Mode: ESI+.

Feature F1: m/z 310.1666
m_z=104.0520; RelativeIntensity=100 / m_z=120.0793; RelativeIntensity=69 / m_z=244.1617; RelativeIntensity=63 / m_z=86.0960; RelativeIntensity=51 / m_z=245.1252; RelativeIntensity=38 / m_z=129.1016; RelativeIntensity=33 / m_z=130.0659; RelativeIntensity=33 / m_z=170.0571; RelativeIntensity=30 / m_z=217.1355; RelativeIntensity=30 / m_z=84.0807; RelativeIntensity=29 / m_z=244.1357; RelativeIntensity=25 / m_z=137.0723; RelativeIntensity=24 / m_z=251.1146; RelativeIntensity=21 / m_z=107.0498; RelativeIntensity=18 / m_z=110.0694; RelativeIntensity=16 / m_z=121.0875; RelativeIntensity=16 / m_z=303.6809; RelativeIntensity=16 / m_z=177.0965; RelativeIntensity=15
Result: By mass alone: 130.0659 C9H8N+, 86.0960 C5H12N+, 84.0807 C5H10N+. RT = 2.4 min

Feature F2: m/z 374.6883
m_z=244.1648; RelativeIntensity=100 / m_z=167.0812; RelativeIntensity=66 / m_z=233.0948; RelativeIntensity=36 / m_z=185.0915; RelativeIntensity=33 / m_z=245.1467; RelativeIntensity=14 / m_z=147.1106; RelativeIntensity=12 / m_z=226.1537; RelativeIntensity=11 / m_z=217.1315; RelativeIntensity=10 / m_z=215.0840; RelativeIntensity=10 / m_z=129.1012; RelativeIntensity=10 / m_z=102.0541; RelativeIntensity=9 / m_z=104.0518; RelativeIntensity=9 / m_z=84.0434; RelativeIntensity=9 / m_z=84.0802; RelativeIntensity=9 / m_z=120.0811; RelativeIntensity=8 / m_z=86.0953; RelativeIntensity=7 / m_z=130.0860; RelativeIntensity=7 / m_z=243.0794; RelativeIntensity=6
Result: By mass alone: 120.0811 C8H10N+, 102.0541 C4H8NO2+, 84.0802 C5H10N+. RT = 2.4 min

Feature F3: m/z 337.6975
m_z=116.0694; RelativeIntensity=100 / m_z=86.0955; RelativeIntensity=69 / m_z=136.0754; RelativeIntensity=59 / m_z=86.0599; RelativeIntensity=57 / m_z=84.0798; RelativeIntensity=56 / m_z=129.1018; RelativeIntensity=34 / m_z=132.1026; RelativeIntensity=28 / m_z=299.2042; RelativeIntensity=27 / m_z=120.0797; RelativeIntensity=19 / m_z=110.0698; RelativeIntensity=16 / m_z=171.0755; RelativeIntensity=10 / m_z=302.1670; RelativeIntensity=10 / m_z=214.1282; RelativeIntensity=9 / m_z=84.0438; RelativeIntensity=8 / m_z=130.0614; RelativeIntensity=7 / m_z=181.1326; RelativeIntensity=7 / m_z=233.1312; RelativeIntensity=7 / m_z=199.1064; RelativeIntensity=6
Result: By mass alone: 116.0694 C5H10NO2+, 86.0955 C5H12N+, 86.0599 C4H8NO+. RT = 2.3 min

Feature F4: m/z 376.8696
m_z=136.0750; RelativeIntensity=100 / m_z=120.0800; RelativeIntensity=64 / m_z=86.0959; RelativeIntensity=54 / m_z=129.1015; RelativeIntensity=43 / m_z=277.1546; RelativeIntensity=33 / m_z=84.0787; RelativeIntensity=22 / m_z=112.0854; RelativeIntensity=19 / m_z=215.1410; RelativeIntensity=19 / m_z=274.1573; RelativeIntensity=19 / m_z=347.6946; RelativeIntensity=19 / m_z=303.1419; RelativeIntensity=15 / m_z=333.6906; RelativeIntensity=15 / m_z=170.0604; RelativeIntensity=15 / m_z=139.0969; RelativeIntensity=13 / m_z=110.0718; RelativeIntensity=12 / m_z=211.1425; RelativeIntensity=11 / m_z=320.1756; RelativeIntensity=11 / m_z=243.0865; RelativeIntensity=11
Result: By mass alone: 120.0800 C8H10N+, 86.0959 C5H12N+. RT = 2.4 min

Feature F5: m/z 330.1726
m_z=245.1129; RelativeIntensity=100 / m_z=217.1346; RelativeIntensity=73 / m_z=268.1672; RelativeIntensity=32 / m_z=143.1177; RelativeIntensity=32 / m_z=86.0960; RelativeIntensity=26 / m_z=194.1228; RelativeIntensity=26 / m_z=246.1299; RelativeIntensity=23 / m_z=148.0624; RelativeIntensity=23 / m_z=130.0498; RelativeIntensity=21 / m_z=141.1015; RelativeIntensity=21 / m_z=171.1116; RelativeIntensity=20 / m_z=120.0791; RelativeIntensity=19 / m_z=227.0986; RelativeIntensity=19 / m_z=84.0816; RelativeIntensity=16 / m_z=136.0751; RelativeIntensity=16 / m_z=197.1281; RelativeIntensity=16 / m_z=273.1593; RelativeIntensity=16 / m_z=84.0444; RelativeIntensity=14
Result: By mass alone: 130.0498 C5H8NO3+, 86.0960 C5H12N+, 84.0816 C5H10N+. RT = 2.5 min

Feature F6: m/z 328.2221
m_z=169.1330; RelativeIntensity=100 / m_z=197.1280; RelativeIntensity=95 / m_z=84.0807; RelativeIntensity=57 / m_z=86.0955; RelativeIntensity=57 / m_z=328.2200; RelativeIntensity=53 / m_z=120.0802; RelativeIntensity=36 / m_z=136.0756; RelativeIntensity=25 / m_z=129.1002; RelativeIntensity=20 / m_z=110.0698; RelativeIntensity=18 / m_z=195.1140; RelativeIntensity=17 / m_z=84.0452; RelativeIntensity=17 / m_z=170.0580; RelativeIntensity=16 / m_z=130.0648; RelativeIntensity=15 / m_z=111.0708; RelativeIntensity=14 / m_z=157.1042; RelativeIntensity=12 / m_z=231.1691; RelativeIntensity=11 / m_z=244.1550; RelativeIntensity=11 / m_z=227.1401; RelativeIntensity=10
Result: Fragment formulas: 197.1280 C10H17N2O2+, 169.1330 C9H17N2O+. Best ion formula, uncertain: C16H30N3O4+. Confidence 0.61. RT = 2.3 min.
Ranked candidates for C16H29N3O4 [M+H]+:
Pro-Val-Ile, CCC(C)C(NC(=O)C(NC(=O)C1CCCN1)C(C)C)C(=O)O 0.10
other 0.90

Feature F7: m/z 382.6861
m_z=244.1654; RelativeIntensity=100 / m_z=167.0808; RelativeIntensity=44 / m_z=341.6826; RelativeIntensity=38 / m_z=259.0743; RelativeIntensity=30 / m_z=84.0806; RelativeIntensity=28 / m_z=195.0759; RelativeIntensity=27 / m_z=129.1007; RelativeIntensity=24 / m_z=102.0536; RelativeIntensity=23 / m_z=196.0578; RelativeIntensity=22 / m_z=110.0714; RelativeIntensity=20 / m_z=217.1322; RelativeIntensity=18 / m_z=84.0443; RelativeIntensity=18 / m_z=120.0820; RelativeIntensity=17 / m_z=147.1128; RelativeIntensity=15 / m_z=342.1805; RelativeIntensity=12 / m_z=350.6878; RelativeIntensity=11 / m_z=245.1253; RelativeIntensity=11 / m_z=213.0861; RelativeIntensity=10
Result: By mass alone: 102.0536 C4H8NO2+, 84.0806 C5H10N+, 84.0443 C4H6NO+. RT = 2.2 min

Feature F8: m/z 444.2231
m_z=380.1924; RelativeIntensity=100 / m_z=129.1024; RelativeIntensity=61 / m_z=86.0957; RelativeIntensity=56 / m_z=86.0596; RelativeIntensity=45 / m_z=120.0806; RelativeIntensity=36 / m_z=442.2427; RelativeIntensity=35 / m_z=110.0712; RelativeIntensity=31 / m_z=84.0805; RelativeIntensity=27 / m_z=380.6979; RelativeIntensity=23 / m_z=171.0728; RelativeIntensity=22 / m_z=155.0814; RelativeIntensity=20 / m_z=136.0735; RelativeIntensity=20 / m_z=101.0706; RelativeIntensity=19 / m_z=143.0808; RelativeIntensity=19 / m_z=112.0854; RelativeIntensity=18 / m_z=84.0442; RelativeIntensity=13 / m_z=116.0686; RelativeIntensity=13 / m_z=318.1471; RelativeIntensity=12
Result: By mass alone: 129.1024 C6H13N2O+, 86.0957 C5H12N+, 86.0596 C4H8NO+. RT = 2.2 min

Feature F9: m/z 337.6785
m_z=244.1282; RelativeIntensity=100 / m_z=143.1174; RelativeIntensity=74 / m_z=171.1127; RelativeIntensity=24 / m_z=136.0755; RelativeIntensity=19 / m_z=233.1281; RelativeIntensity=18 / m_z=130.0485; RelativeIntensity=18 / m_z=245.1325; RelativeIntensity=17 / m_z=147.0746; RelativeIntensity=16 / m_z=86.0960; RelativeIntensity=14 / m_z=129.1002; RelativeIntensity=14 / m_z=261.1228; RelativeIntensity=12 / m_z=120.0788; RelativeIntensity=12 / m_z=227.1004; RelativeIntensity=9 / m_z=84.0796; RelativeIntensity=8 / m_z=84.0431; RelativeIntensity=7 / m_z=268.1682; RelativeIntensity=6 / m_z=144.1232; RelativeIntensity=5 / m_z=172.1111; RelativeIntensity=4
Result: By mass alone: 86.0960 C5H12N+, 84.0796 C5H10N+. RT = 2.3 min

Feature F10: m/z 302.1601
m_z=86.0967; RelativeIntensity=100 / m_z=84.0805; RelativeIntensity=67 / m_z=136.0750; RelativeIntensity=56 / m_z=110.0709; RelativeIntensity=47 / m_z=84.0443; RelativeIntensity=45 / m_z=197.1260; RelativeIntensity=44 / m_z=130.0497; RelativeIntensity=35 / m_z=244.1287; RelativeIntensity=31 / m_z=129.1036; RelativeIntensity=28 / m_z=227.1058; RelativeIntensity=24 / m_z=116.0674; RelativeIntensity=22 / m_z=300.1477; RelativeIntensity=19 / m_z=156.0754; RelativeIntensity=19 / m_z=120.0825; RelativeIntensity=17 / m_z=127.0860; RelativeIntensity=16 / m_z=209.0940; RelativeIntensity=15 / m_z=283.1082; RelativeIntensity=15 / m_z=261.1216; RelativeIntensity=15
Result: By mass alone: 86.0967 C5H12N+, 84.0805 C5H10N+, 84.0443 C4H6NO+. RT = 2.3 min

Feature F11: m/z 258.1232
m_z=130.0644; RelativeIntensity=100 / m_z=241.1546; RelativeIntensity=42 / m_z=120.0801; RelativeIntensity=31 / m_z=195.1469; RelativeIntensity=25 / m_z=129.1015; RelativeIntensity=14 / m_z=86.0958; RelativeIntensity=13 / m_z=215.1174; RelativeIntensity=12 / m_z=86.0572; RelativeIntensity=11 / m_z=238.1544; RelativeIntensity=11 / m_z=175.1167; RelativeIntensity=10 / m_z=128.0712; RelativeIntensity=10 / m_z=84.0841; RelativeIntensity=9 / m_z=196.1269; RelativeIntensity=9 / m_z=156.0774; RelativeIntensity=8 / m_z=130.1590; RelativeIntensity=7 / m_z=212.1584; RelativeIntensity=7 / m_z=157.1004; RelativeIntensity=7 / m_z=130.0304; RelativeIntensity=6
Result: Neutral losses: HNCO to 215.1174. Ion C14H16N3O2+, likely [M+H]+ of C14H15N3O2; structure open. Confidence 0.87. RT = 2.2 min.
Ranked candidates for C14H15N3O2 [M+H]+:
Indolemycin, CN=C1N=C(O)C(C(C)c2c[nH]c3ccccc23)O1 0.32
other 0.68

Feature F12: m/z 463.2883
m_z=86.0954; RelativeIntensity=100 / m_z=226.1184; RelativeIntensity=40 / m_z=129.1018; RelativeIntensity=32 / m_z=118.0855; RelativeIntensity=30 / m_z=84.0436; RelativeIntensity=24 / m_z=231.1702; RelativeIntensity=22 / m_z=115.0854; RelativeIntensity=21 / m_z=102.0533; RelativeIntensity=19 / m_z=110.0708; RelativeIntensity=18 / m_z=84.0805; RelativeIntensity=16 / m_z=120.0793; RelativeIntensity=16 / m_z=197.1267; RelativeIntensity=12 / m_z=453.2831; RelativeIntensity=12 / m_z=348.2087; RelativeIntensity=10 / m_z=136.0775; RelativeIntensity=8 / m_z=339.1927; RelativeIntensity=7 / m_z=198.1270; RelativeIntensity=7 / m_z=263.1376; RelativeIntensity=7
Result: By mass alone: 118.0855 C5H12NO2+, 115.0854 C5H11N2O+, 86.0954 C5H12N+. RT = 2.6 min

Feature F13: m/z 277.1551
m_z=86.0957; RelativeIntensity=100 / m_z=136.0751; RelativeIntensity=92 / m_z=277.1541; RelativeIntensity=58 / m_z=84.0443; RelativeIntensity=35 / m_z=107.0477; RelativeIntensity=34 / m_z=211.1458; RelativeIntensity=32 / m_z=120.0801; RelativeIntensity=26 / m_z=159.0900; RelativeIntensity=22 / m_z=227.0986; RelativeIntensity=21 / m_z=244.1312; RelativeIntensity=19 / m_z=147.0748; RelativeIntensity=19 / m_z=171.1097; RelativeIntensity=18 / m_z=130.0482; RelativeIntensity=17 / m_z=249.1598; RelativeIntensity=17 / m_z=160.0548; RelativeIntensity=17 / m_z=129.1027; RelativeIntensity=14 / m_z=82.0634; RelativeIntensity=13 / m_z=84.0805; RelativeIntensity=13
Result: Neutral losses: CO to 249.1598. [M+H]+ of C15H20N2O3; a weak lead is Cyclo(Tyr-Leu), CC(C)CC1NC(=O)C(Cc2ccc(O)cc2)NC1=O or something close to it. Confidence 0.64. RT = 2.4 min.
Ranked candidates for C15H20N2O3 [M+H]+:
Cyclo(Tyr-Leu), CC(C)CC1NC(=O)C(Cc2ccc(O)cc2)NC1=O 0.41
CCC(C)C1NC(=O)C(Cc2ccc(O)cc2)NC1=O 0.11
other 0.48

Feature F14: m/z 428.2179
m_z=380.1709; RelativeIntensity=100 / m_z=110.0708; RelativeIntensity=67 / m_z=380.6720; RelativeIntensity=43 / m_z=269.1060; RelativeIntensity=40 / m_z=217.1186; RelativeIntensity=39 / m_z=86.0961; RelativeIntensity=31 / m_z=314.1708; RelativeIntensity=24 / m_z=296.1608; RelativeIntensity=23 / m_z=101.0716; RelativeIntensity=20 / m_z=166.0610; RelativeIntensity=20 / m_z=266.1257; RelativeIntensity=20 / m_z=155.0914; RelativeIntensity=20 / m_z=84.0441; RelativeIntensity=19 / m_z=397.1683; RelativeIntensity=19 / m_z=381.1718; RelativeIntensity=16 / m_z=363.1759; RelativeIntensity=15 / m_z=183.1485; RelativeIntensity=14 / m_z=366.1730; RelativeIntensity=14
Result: By mass alone: 101.0716 C4H9N2O+, 86.0961 C5H12N+, 84.0441 C4H6NO+. RT = 2.2 min

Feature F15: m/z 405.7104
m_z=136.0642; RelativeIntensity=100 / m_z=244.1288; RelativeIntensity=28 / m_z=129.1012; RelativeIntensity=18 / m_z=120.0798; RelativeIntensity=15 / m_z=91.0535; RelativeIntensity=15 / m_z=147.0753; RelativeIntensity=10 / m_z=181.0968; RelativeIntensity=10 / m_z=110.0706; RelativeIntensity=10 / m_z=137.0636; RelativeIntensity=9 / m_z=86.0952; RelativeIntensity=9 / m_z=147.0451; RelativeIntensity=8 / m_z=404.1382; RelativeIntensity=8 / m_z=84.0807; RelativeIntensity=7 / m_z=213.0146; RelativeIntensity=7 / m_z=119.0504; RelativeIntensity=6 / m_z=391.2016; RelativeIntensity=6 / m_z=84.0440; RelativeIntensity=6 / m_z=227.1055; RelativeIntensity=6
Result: By mass alone: 147.0753 C5H11N2O3+, 91.0535 C7H7+, 86.0952 C5H12N+. RT = 2.2 min

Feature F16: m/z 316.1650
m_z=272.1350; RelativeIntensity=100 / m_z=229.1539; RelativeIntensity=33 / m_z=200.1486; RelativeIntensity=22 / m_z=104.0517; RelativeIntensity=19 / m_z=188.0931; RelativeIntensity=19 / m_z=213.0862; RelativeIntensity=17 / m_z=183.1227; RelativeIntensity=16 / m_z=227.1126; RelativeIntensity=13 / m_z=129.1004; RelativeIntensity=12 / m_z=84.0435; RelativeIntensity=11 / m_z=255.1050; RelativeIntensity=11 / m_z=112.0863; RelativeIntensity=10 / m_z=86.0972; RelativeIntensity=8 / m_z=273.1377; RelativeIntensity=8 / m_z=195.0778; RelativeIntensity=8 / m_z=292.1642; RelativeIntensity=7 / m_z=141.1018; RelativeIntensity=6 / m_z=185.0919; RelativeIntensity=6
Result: Best ion formula, uncertain: C17H22N3O3+. This ion alone may not settle the call. Much of the strong signal is not assigned to this ion. RT = 2.3 min

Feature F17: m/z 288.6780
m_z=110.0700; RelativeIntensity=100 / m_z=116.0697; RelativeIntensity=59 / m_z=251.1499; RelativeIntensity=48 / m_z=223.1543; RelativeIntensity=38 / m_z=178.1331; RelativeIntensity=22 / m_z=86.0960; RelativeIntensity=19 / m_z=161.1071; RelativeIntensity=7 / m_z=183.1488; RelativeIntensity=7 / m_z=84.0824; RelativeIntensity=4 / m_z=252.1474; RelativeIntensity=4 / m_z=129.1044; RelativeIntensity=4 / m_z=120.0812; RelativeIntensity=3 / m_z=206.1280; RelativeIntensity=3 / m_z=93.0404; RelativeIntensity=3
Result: By mass alone: 86.0960 C5H12N+. RT = 2.4 min

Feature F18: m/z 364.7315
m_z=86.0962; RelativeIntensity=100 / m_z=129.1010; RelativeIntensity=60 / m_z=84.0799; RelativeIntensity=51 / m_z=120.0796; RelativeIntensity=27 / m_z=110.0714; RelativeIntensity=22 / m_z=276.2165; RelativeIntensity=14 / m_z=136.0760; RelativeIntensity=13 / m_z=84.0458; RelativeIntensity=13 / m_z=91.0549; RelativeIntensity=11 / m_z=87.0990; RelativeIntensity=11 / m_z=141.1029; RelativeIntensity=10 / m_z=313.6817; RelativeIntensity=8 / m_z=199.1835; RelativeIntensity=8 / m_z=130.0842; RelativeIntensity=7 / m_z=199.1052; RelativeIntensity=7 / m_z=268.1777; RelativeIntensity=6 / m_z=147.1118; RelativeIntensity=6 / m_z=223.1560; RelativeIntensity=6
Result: By mass alone: 136.0760 C8H10NO+, 86.0962 C5H12N+, 84.0799 C5H10N+. RT = 2.3 min

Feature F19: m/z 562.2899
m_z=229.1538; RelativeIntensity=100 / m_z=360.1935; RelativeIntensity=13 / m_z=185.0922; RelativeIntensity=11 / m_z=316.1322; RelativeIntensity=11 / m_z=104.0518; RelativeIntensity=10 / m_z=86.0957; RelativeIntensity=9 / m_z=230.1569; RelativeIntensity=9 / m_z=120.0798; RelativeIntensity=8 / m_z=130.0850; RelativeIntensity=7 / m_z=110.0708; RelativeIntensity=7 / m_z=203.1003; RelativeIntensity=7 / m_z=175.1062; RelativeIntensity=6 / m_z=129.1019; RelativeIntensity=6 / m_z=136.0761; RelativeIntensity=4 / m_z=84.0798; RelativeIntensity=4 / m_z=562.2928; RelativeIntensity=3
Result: Fragments: 360.1935 C16H30N3O4S+, 229.1538 C11H21N2O3+. Ion C24H44N5O8S+, likely [M+H]+ of C24H43N5O8S; structure open. Confidence 0.88. RT = 2.5 min

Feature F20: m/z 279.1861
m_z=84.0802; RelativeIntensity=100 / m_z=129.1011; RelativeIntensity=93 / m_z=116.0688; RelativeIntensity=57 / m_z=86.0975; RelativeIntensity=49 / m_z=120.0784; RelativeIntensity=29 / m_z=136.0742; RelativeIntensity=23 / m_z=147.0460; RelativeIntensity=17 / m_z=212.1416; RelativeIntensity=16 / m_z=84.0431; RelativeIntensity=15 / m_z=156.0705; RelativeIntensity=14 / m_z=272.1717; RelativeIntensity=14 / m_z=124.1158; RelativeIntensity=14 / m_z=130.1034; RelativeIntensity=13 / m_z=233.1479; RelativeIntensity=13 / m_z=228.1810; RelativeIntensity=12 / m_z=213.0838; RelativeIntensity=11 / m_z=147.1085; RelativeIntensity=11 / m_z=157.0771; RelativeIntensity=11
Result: Best ion formula, uncertain: C19H23N2+. A better scan would help confirm this. Much of the strong signal is not assigned to this ion. RT = 2.2 min

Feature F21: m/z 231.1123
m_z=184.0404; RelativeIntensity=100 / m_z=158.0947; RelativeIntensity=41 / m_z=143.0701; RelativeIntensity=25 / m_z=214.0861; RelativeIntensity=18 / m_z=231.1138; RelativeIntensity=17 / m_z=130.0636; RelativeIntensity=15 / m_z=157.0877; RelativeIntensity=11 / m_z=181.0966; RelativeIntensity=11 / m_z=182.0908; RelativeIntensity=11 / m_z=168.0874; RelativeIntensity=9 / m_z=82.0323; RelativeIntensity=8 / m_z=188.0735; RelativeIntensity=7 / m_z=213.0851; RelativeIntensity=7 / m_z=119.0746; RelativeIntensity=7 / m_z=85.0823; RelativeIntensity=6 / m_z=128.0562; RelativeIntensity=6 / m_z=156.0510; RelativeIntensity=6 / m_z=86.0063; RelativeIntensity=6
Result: Neutral losses: NH3 to 214.0861. Ion C13H15N2O2+, likely [M+H]+ of C13H14N2O2; structure open. Much of the strong signal is not assigned to this ion. RT = 2.2 min

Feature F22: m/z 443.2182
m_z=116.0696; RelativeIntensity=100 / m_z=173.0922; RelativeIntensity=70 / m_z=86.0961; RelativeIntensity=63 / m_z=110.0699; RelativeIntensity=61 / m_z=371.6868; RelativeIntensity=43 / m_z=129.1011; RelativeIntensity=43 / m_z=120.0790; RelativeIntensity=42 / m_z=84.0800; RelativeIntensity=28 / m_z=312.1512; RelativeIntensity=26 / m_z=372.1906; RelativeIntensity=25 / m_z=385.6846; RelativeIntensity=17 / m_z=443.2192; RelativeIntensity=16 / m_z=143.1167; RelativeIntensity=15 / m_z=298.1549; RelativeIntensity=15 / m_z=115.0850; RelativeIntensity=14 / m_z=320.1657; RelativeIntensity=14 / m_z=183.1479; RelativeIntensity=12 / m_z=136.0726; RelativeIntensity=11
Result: By mass alone: 116.0696 C5H10NO2+, 86.0961 C5H12N+, 84.0800 C5H10N+. Ranked ion formulas (unconfirmed): C24H31N2O6+ (score 0.34, explains 82%). RT = 2.4 min

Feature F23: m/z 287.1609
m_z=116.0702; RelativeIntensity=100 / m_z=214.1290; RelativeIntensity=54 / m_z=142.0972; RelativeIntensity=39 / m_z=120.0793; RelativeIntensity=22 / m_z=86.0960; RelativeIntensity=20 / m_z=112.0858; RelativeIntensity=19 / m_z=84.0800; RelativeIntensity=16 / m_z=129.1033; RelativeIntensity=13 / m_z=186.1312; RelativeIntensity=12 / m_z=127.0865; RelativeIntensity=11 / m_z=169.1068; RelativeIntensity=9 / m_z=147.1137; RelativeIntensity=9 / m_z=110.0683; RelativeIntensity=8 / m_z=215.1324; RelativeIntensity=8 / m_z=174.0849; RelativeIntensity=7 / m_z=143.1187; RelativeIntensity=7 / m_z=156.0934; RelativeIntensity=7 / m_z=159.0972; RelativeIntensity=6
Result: Neutral losses: C8H13NO5 to 84.0800. By mass alone: 116.0702 C5H10NO2+, 86.0960 C5H12N+, 84.0800 C5H10N+. Ranked ion formulas (unconfirmed): C13H23N2O5+ (score 0.10, explains 58%). RT = 2.4 min

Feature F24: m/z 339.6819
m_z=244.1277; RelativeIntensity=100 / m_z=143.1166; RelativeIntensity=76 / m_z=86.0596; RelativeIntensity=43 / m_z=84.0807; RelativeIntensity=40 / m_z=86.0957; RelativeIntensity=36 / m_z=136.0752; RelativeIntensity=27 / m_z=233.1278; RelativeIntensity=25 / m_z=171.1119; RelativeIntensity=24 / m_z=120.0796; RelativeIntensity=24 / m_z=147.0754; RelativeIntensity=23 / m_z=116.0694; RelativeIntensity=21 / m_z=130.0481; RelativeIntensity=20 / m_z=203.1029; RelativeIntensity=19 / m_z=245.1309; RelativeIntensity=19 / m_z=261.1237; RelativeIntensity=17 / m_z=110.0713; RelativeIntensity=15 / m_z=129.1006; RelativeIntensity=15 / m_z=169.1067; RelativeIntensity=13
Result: By mass alone: 86.0957 C5H12N+, 86.0596 C4H8NO+, 84.0807 C5H10N+. RT = 2.3 min

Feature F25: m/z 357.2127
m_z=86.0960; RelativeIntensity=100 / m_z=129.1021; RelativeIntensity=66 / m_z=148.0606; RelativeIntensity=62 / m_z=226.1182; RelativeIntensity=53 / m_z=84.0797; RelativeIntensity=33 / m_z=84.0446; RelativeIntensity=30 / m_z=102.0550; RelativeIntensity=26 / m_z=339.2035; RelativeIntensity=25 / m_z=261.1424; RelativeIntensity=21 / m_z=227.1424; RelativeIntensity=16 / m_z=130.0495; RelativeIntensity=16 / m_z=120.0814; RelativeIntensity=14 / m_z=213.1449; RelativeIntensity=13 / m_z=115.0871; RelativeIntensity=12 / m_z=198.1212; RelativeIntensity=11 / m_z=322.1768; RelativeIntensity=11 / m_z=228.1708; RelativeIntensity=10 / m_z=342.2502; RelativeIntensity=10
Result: Ion C16H29N4O5+, likely [M+H]+ of C16H28N4O5; structure open. Confidence 0.85. RT = 2.3 min

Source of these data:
Organism listed for the study: Homo sapiens
Instrument: maXis
Sample metadata: material: culture supernatant; setting: anaerobic; medium: reinforced clostridial medium; extract: SPE, 100% methanol elution; strain: Propionibacterium acnes HL030PA2; method: C18 reverse phase, positive ESI, maXis Impact HD
Study: HMP cultures full set
Repository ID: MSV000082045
